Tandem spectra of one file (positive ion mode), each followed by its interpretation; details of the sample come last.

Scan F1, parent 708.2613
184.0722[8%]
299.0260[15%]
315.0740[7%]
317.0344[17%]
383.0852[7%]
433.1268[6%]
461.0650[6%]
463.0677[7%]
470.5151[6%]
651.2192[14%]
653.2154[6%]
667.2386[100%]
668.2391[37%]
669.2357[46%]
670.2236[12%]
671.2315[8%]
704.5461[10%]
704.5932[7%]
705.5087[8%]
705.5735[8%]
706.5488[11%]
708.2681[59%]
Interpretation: Candidate ion formulas, none certain: C35H43NNaO13+, score 0.09. RT = 13.3 min

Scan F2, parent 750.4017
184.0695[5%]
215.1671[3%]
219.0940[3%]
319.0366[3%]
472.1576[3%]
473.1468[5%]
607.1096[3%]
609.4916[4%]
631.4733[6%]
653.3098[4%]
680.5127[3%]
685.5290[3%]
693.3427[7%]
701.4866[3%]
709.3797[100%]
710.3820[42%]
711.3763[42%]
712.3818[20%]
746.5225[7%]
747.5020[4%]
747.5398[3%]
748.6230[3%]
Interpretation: Candidate ion formulas, none certain: C37H61NNaO13+, score 0.13. RT = 13.7 min

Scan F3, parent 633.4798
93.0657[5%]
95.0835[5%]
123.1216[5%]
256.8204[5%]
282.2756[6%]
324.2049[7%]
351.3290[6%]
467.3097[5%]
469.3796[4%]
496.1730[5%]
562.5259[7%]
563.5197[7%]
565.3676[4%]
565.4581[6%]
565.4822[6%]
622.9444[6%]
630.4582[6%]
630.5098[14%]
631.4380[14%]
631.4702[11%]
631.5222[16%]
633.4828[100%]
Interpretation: Unknown. RT = 14.3 min

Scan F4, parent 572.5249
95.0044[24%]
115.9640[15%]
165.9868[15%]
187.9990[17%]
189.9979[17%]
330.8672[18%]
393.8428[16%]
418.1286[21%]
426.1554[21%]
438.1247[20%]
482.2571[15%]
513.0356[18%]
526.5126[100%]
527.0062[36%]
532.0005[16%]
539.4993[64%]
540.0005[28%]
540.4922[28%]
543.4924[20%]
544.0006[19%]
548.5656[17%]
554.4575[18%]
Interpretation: Best ion formula, uncertain: C34H70NO5+. Much of the strong signal is not assigned to this ion. RT = 15.0 min

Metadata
Organism: Mus musculus
MS platform: maXis
Extract: ethanol-water (9:1)
Method: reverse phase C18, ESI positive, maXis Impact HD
Genotype: Iga knockout
Health: NASH, obesity, no IgA
Treatment: high-fat diet
Antibiotics: none
Strain: C57Bl/6
Material: feces
Time: 6 months
Data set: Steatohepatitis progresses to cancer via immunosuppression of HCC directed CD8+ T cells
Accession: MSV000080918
